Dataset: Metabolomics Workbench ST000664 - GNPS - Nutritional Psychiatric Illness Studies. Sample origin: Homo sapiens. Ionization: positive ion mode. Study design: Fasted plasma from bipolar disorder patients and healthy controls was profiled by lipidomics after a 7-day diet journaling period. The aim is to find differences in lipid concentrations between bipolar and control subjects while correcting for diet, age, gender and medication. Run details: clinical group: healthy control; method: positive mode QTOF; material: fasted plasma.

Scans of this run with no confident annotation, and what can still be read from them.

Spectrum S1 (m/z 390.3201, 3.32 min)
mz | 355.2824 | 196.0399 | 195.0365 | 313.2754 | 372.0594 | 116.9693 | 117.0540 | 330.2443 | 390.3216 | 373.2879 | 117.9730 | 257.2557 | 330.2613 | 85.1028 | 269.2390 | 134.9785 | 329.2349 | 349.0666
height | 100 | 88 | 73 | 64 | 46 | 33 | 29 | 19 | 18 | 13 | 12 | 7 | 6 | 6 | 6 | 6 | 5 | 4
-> Likely formula C21H40O5 ([M+NH4]+, ion C21H44NO5+).

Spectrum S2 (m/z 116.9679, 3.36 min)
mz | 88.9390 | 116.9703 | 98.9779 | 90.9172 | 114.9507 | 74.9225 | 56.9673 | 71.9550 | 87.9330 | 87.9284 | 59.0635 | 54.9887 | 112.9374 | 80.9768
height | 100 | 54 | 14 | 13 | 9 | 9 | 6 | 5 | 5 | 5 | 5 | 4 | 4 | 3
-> Reads as inorganic or metal-containing ion. Confidence 0.80.

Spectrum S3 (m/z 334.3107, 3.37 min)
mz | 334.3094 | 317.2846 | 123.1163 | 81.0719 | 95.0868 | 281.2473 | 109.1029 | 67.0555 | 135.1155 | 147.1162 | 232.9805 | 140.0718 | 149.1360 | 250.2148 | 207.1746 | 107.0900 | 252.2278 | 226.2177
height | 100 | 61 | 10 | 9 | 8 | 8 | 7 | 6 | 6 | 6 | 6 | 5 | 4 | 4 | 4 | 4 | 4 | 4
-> Ion formula C22H40NO+; adduct and structure open. A better scan would help confirm this. Confidence 0.97.
Fragment ions: 67.0555 = C5H7+; 95.0868 = C7H11+; 123.1163 = C9H15+; 147.1162 = C11H15+; 207.1746 = C14H23O+; 226.2177 = C14H28NO+; 317.2846 = C22H37O+ (NH3 lost); 334.3094 = C22H40NO+ precursor

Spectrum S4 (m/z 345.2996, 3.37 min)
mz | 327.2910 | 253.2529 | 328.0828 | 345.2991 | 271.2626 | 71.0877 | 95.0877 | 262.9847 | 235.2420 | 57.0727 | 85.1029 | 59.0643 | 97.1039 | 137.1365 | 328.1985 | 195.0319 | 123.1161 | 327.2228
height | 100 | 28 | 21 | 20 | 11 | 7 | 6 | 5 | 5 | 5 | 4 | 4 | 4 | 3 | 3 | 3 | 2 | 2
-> Tentatively the lipid MG 17:0 (C20H40O4, [M+H]+). A better scan would help confirm this. Confidence 0.68.
Fragment ions: 235.2420 = C17H31+; 253.2529 = C17H33O+ (C3H8O3 lost); 271.2626 = C17H35O2+ (C3H6O2 lost); 327.2910 = C20H39O3+ (H2O lost); 345.2991 = C20H41O4+ precursor

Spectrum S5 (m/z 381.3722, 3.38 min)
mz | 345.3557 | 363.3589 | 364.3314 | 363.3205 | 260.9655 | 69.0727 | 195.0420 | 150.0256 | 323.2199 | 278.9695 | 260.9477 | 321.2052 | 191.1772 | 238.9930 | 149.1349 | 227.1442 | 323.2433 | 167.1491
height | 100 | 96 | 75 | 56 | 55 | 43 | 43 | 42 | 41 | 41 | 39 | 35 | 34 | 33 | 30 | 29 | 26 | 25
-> Ion formula probably C25H49O2+.

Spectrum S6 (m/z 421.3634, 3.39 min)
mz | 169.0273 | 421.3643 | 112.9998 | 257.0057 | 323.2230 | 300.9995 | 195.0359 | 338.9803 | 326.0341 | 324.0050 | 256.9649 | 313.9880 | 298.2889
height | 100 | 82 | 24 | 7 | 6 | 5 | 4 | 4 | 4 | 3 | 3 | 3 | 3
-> Ion formula probably C25H50NaO3+. Another ion of the same compound would help confirm this.

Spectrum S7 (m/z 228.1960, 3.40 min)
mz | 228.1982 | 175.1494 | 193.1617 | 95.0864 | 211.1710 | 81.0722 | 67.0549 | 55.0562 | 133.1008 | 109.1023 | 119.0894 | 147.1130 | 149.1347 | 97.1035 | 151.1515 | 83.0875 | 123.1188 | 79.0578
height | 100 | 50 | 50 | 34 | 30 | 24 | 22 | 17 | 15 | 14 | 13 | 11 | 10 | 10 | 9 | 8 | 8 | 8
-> Ion formula C13H26NO2+; adduct and structure open. Class: Fatty Acyls. A better scan would help confirm this. Confidence 0.98.
Fragment ions: 67.0549 = C5H7+; 95.0864 = C7H11+; 109.1023 = C8H13+; 133.1008 = C10H13+ (C3H13NO2 lost); 175.1494 = C13H19+ (2 H2O + NH3 lost); 211.1710 = C13H23O2+ (NH3 lost); 228.1982 = C13H26NO2+ precursor

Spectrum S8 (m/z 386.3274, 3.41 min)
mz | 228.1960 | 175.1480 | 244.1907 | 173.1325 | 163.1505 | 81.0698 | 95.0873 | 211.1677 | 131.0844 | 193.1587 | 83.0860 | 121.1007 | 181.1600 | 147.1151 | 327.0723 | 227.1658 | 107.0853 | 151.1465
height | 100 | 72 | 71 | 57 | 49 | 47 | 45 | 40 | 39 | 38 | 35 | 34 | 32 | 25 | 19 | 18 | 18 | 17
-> Ion formula probably C22H44NO4+. A better scan would help confirm this. Confidence 0.78.
Fragment ions: 81.0698 = C6H9+; 83.0860 = C6H11+; 107.0853 = C8H11+; 121.1007 = C9H13+; 173.1325 = C13H17+; 175.1480 = C13H19+; 181.1600 = C12H21O+; 193.1587 = C13H21O+; 227.1658 = C13H23O3+; 228.1960 = C13H26NO2+; 244.1907 = C13H26NO3+

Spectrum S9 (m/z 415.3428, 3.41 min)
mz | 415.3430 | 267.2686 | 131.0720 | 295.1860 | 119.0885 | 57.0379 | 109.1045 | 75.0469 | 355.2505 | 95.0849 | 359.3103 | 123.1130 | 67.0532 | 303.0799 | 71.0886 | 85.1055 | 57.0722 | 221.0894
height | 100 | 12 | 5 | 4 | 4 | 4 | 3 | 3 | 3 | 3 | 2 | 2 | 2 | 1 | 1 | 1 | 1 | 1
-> Ion formula probably C24H47O5+. A better scan would help confirm this.

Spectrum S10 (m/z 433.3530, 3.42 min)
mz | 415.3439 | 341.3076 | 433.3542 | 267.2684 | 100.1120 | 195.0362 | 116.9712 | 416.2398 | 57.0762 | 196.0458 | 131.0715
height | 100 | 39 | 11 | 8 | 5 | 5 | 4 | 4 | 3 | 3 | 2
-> Tentatively 3-(2,3-Dihydroxypropoxy)-2-hydroxypropyl stearate, CCCCCCCCCCCCCCCCCC(=O)OCC(O)COCC(O)CO or a related isomer (C24H48O6, [M+H]+). Class: Glycerolipids. Confidence 0.63.
Fragment ions: 267.2684 = C18H35O+; 341.3076 = C21H41O3+ (C3H8O3 lost); 415.3439 = C24H47O5+ (H2O lost); 433.3542 = C24H49O6+ precursor
Chance of each structure for C24H48O6 [M+H]+: 3-(2,3-Dihydroxypropoxy)-2-hydroxypropyl stearate, CCCCCCCCCCCCCCCCCC(=O)OCC(O)COCC(O)CO, p=0.63; CCCCCCCCCCCCCCCCCC(=O)OC(CO)COCC(O)CO, p=0.09; [2-(2,3-dihydroxypropoxy)-3-hydroxypropyl] octadecanoate, CCCCCCCCCCCCCCCCCC(=O)OCC(CO)OCC(O)CO, p=0.04; CC(C)CCCCCCCCCCCCCCC(=O)OCC(O)COCC(O)CO, p=0.03; none of these, p=0.21

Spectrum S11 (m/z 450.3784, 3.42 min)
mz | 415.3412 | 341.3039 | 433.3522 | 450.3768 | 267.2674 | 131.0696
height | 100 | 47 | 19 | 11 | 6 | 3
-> Tentatively 3-(2,3-Dihydroxypropoxy)-2-hydroxypropyl stearate, CCCCCCCCCCCCCCCCCC(=O)OCC(O)COCC(O)CO or a related isomer (C24H48O6, [M+NH4]+). Class: Glycerolipids. Confidence 0.65.
Fragment ions: 341.3039 = C21H41O3+; 415.3412 = C24H47O5+ (H2O + NH3 lost); 433.3522 = C24H49O6+ (NH3 lost); 450.3768 = C24H52NO6+ precursor
Chance of each structure for C24H48O6 [M+NH4]+: 3-(2,3-Dihydroxypropoxy)-2-hydroxypropyl stearate, CCCCCCCCCCCCCCCCCC(=O)OCC(O)COCC(O)CO, p=0.65; CC(C)CCCCCCCCCCCCCCC(=O)OCC(O)COCC(O)CO, p=0.09; CCCCCCCCCCCCCCCCCC(=O)OC(CO)COCC(O)CO, p=0.04; [2-(2,3-dihydroxypropoxy)-3-hydroxypropyl] octadecanoate, CCCCCCCCCCCCCCCCCC(=O)OCC(CO)OCC(O)CO, p=0.04; none of these, p=0.18

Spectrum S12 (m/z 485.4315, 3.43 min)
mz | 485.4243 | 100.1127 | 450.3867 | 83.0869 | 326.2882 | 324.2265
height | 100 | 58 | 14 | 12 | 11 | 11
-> Low-mass fragments fit 100.1127 C6H14N+, 83.0869 C6H11+. Candidate ion formulas, none certain: C28H57N2O4+ (51% of fragment height).

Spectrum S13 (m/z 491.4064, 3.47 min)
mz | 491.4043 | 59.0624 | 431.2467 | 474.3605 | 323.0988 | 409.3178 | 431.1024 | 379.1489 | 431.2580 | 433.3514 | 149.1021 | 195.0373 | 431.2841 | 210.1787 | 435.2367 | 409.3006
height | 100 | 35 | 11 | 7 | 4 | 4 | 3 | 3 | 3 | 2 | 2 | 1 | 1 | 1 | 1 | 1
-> Ion formula probably C26H55N2O6+. Another ion of the same compound would help confirm this.

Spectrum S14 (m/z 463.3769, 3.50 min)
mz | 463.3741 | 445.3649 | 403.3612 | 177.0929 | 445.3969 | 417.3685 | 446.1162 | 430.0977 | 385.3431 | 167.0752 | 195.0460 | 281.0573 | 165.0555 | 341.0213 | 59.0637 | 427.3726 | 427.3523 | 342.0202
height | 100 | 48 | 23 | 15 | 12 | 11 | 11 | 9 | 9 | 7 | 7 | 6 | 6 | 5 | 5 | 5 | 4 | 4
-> Not annotated.

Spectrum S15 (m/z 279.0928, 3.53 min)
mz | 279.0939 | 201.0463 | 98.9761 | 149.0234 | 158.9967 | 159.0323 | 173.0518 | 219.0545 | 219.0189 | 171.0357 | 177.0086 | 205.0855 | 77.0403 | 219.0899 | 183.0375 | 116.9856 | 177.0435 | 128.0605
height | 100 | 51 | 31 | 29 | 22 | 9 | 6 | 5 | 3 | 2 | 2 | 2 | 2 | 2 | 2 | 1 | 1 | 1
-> [M+H]+ of C18H15OP: Triphenylphosphine oxide, O=P(c1ccccc1)(c1ccccc1)c1ccccc1, or an isomer much like it.

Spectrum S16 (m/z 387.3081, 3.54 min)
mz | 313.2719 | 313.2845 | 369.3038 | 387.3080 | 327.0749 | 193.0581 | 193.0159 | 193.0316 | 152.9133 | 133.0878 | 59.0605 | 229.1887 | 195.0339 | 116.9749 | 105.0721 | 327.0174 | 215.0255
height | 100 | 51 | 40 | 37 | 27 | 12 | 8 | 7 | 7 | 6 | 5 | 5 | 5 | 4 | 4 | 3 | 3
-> Ion formula probably C22H43O5+. A better scan would help confirm this.

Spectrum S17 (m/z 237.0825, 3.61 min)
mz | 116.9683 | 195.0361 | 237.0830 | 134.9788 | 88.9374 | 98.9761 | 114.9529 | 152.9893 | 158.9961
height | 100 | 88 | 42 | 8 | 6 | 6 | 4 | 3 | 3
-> Likely calcium adduct ion: CaC8H21O3S+. Confidence 0.93.

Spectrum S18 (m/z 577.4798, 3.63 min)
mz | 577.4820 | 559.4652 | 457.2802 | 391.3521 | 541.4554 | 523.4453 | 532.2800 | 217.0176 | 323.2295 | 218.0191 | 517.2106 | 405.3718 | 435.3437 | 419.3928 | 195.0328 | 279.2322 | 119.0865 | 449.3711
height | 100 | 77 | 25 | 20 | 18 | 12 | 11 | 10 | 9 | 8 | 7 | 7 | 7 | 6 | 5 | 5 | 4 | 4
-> Ion formula probably C36H65O5+. Another ion of the same compound would help confirm this.

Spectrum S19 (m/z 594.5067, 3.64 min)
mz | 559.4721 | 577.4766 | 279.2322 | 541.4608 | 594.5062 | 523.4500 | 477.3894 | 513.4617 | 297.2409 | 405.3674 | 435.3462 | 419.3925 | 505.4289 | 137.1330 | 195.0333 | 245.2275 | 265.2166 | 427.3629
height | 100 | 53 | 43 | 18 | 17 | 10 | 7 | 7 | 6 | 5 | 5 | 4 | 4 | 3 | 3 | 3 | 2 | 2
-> Likely formula C36H64O5 ([M+NH4]+, ion C36H68NO5+). Confidence 0.85.
Fragment ions: 279.2322 = C18H31O2+; 297.2409 = C18H33O3+; 435.3462 = C27H47O4+; 523.4500 = C36H59O2+ (H9NO3 lost); 541.4608 = C36H61O3+ (2 H2O + NH3 lost); 559.4721 = C36H63O4+ (H2O + NH3 lost); 594.5062 = C36H68NO5+ precursor

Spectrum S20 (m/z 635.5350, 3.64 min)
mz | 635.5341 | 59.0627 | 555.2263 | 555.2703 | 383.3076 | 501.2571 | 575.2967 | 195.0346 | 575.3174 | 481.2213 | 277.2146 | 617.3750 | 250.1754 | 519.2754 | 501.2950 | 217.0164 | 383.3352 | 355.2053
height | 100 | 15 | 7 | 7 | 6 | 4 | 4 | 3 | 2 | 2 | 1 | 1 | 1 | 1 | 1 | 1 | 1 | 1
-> Ion formula probably C38H71N2O5+. Another ion of the same compound would help confirm this.

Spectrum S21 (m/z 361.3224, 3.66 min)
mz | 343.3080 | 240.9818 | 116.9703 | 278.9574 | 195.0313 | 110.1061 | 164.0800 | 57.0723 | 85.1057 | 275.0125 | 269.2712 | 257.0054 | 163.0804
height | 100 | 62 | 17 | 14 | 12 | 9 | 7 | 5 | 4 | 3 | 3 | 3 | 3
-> Ion formula probably C21H43O4+. The selected precursor is its M+2 isotope peak.

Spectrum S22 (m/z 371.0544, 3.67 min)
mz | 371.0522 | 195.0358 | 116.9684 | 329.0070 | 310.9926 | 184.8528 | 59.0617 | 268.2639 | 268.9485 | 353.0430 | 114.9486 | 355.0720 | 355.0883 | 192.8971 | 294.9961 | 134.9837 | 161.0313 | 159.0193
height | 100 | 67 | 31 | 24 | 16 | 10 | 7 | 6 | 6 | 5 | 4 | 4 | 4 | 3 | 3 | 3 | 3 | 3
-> Reads as metal adduct ion. Confidence 0.78.

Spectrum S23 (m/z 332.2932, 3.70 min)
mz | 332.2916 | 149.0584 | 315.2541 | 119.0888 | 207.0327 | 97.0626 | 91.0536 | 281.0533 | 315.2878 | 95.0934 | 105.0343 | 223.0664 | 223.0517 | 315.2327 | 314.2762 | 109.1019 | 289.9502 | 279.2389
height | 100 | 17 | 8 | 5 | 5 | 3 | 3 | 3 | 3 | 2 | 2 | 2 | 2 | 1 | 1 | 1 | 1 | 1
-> Ion formula probably C20H39NNaO+. Another ion of the same compound would help confirm this.

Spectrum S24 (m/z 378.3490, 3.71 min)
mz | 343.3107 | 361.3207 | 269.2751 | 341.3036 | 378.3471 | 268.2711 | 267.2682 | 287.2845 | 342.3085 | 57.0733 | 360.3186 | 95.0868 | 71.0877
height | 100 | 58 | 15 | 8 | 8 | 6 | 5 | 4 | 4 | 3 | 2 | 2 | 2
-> Ion formula probably C21H46NO4+. The selected precursor is its M+2 isotope peak. Confidence 0.69.

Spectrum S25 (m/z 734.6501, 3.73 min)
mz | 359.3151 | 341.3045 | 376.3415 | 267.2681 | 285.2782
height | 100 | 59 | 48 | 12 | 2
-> Tentatively the lipid MG 18:0 (C21H42O4, [2M+NH4]+). Another ion of the same compound would help confirm this. Confidence 0.68.
Fragment ions: 267.2681 = C18H35O+; 341.3045 = C21H41O3+; 359.3151 = C21H43O4+; 376.3415 = C21H46NO4+
